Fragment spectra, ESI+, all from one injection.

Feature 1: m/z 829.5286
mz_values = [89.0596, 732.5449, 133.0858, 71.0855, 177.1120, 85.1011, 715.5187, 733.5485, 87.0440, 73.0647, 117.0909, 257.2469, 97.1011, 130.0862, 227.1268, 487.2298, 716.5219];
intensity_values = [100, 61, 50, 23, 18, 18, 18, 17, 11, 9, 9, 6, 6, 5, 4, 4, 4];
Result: By mass alone: 133.0858 C6H13O3+, 117.0909 C6H13O2+, 97.1011 C7H13+, 89.0596 C4H9O2+, 87.0440 C4H7O2+, 85.1011 C6H13+, 73.0647 C4H9O+, 71.0855 C5H11+. Commonly read as 133.0858 (polyethylene glycol unit), 89.0596 (polyethylene glycol unit), though other structures fit. RT 411 s.

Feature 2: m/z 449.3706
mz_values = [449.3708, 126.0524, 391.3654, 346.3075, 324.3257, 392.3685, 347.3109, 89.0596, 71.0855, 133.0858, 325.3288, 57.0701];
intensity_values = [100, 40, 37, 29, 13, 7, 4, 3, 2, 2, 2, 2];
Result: Tentatively carboxymethyl-dimethyl-[3-(octadecanoylamino)propyl]azanium, CCCCCCCCCCCCCCCCCC(=O)NCCC[N+](C)(C)CC(=O)[O-] or a related isomer (C25H50N2O3, [M+Na]+). (p = 0.57). RT 423 s.
Chance of each structure for C25H50N2O3 [M+Na]+: carboxymethyl-dimethyl-[3-(octadecanoylamino)propyl]azanium, CCCCCCCCCCCCCCCCCC(=O)NCCC[N+](C)(C)CC(=O)[O-], p=0.57; other, p=0.43
Annotated peaks: 57.0701: C4H9+; 71.0855: C5H11+; 126.0524: C4H9NNaO2+; 324.3257: C21H42NO+; 346.3075: C21H41NNaO+; 391.3654: C23H48N2NaO+; 449.3708: C25H50N2NaO3+ precursor

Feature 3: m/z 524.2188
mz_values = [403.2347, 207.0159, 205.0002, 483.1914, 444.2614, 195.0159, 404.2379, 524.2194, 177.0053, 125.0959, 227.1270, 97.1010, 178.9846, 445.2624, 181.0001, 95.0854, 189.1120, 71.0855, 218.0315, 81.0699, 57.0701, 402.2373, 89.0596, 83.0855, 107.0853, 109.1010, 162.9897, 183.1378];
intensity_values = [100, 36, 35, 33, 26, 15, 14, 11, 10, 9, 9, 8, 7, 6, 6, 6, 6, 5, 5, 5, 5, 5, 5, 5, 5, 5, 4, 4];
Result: Losses from the precursor: SO3 to 444.2614. By mass alone: 125.0959 C8H13O+, 97.1010 C7H13+, 95.0854 C7H11+, 81.0699 C6H9+, 71.0855 C5H11+, 57.0701 C4H9+. RT 449 s.

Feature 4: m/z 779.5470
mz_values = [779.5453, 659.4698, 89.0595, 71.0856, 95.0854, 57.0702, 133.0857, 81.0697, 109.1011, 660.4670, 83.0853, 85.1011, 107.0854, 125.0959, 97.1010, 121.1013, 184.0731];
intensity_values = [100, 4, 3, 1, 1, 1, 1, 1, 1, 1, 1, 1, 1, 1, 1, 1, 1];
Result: Tentatively CCCCCCCCCCCCCOCCCCOCCOCCOCCOCCOCCOCCOCCOCCOCCOCCOCCO or a related isomer (C39H80O13, [M+Na]+). Another ion of the same compound would help confirm this. (p = 0.50). RT 491 s.
Annotated peaks: 57.0702: C4H9+; 71.0856: C5H11+; 81.0697: C6H9+; 83.0853: C6H11+; 85.1011: C6H13+; 89.0595: C4H9O2+; 95.0854: C7H11+; 97.1010: C7H13+; 107.0854: C8H11+; 109.1011: C8H13+; 121.1013: C9H13+; 125.0959: C8H13O+; 133.0857: C6H13O3+; 184.0731: C9H12O4+•; 779.5453: C39H80NaO13+ precursor

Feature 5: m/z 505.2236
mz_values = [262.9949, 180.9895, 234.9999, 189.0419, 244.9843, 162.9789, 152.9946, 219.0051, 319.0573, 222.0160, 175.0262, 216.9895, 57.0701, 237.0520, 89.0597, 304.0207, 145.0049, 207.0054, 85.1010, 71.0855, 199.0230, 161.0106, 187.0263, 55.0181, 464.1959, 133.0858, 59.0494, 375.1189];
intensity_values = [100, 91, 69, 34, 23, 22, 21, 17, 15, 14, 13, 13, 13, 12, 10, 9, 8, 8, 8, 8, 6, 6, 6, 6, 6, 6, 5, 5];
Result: By mass alone: 133.0858 C6H13O3+, 89.0597 C4H9O2+, 85.1010 C6H13+, 71.0855 C5H11+, 59.0494 C3H7O+, 57.0701 C4H9+, 55.0181 C3H3O+. RT 494 s.

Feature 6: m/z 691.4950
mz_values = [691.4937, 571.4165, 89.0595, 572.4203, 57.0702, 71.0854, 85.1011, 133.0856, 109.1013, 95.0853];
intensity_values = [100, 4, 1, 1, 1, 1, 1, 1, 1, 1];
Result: Likely formula C35H72O11 ([M+Na]+, ion C35H72NaO11+). Likely class: Organooxygen compounds. Another ion of the same compound would help confirm this. (p = 0.88). RT 495 s.
Annotated peaks: 57.0702: C4H9+; 71.0854: C5H11+; 85.1011: C6H13+; 89.0595: C4H9O2+; 95.0853: C7H11+; 109.1013: C8H13+; 133.0856: C6H13O3+; 571.4165: C30H60NaO8+; 691.4937: C35H72NaO11+ precursor

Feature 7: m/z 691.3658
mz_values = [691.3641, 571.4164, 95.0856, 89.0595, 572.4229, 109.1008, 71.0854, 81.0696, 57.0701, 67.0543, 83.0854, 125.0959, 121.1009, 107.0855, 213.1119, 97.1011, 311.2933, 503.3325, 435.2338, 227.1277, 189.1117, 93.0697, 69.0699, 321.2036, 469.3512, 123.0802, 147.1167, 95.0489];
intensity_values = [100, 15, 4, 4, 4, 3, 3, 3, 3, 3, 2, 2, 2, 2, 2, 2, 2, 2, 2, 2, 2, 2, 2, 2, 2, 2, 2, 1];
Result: By mass alone: 147.1167 C11H15+, 125.0959 C8H13O+, 123.0802 C8H11O+, 121.1009 C9H13+, 109.1008 C8H13+, 107.0855 C8H11+, 97.1011 C7H13+, 95.0856 C7H11+, 95.0489 C6H7O+, 93.0697 C7H9+, 89.0595 C4H9O2+, 83.0854 C6H11+, 81.0696 C6H9+, 71.0854 C5H11+, 69.0699 C5H9+, 67.0543 C5H7+, 57.0701 C4H9+. Commonly read as 89.0595 (polyethylene glycol unit), though other structures fit. RT 503 s.

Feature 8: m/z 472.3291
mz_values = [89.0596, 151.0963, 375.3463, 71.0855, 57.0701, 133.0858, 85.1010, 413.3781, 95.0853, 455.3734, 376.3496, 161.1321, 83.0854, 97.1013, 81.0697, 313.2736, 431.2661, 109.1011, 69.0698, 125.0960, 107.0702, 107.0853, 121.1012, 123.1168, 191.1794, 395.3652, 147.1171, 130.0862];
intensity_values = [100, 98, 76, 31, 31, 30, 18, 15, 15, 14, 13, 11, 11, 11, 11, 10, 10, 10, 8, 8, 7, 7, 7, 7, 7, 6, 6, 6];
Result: Tentatively 2-[2-(2-hexadecoxyethoxy)ethoxy]ethyl hydrogen sulfate, CCCCCCCCCCCCCCCCOCCOCCOCCOS(=O)(=O)O or a related isomer (C22H46O7S, [M+NH4]+). (p = 0.59). RT 523 s.
Chance of each structure for C22H46O7S [M+NH4]+: 2-[2-(2-hexadecoxyethoxy)ethoxy]ethyl hydrogen sulfate, CCCCCCCCCCCCCCCCOCCOCCOCCOS(=O)(=O)O, p=0.59; other, p=0.41
Annotated peaks: 57.0701: C4H9+; 69.0698: C5H9+; 71.0855: C5H11+; 81.0697: C6H9+; 83.0854: C6H11+; 85.1010: C6H13+; 89.0596: C4H9O2+; 95.0853: C7H11+; 97.1013: C7H13+; 107.0702: C4H11O3+; 107.0853: C8H11+; 109.1011: C8H13+; 121.1012: C9H13+; 123.1168: C9H15+; 125.0960: C8H13O+; 133.0858: C6H13O3+; 147.1171: C11H15+; 151.0963: C6H15O4+; 161.1321: C12H17+; 191.1794: C14H23+; 313.2736: C19H37O3+; 375.3463: C22H47O4+

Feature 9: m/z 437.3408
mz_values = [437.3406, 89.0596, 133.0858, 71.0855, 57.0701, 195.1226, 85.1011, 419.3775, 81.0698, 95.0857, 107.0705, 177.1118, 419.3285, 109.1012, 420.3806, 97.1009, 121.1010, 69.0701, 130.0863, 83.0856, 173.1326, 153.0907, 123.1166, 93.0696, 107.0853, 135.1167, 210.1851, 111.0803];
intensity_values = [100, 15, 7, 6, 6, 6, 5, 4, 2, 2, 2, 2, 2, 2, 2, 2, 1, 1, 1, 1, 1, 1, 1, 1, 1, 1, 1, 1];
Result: Tentative composition C30H45O2+. Another ion of the same compound would help confirm this. (p = 0.52). RT 535 s.
Annotated peaks: 57.0701: C4H9+; 69.0701: C5H9+; 71.0855: C5H11+; 81.0698: C6H9+; 83.0856: C6H11+; 85.1011: C6H13+; 93.0696: C7H9+; 95.0857: C7H11+; 97.1009: C7H13+; 107.0853: C8H11+; 109.1012: C8H13+; 111.0803: C7H11O+; 121.1010: C9H13+; 123.1166: C9H15+; 135.1167: C10H15+; 153.0907: C9H13O2+; 173.1326: C13H17+; 437.3406: C30H45O2+ precursor

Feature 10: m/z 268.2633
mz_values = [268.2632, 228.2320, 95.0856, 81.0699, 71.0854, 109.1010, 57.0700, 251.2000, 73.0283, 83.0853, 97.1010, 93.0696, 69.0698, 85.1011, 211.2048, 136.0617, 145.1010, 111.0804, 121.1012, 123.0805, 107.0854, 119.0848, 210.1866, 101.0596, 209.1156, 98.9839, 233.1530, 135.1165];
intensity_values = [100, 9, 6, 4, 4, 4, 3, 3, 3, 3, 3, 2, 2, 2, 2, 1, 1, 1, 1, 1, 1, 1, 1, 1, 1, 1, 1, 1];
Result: Tentative composition C17H34NO+. (p = 0.82). RT 538 s.
Annotated peaks: 57.0700: C4H9+; 69.0698: C5H9+; 71.0854: C5H11+; 81.0699: C6H9+; 83.0853: C6H11+; 85.1011: C6H13+; 93.0696: C7H9+; 95.0856: C7H11+; 97.1010: C7H13+; 107.0854: C8H11+; 109.1010: C8H13+; 111.0804: C7H11O+; 119.0848: C9H11+; 121.1012: C9H13+; 123.0805: C8H11O+; 135.1165: C10H15+; 211.2048: C14H27O+; 228.2320: C14H30NO+; 268.2632: C17H34NO+ precursor

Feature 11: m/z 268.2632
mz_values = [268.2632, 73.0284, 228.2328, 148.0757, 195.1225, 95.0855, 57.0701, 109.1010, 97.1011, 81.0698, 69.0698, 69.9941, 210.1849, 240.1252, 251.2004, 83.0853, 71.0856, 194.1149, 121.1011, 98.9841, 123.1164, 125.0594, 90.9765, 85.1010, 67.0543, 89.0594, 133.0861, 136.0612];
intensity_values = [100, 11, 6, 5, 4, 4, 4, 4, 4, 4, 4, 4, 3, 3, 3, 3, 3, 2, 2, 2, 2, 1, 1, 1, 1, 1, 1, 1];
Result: Tentative composition C17H34NO+. (p = 0.87). RT 584 s.
Annotated peaks: 57.0701: C4H9+; 67.0543: C5H7+; 69.0698: C5H9+; 71.0856: C5H11+; 81.0698: C6H9+; 83.0853: C6H11+; 85.1010: C6H13+; 95.0855: C7H11+; 97.1011: C7H13+; 109.1010: C8H13+; 121.1011: C9H13+; 123.1164: C9H15+; 210.1849: C13H24NO+; 228.2328: C14H30NO+; 268.2632: C17H34NO+ precursor

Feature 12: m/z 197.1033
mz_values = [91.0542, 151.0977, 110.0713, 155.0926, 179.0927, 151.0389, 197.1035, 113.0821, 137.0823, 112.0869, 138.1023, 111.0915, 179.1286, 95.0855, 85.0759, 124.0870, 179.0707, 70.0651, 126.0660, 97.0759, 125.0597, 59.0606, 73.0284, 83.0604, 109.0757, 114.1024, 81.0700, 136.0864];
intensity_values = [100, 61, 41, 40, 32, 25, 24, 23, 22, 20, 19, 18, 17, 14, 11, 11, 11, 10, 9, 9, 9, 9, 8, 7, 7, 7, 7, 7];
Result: Ion formula C8H13N4O2+; adduct and structure open. This scan alone may not settle the call. (p = 0.95). RT 685 s.
Annotated peaks: 59.0606: C2H7N2+; 70.0651: C4H8N+; 73.0284: C3H5O2+; 81.0700: C6H9+; 83.0604: C4H7N2+; 85.0759: C4H9N2+; 97.0759: C5H9N2+; 109.0757: C6H9N2+; 110.0713: C5H8N3+; 111.0915: C6H11N2+; 112.0869: C5H10N3+; 113.0821: C4H9N4+; 114.1024: C5H12N3+; 124.0870: C6H10N3+; 126.0660: C5H8N3O+; 136.0864: C7H10N3+; 137.0823: C6H9N4+; 138.1023: C7H12N3+; 151.0977: C7H11N4+; 155.0926: C6H11N4O+; 179.0927: C8H11N4O+; 197.1035: C8H13N4O2+ precursor

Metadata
Source given for the study: built environment
Acquired on: Q Exactive
Method: C18 positive ESI Q Exactive Plus
Setting: office building
Material: metal surface swab
Surface location: garbage_can
Extract: 50% ethanol
Data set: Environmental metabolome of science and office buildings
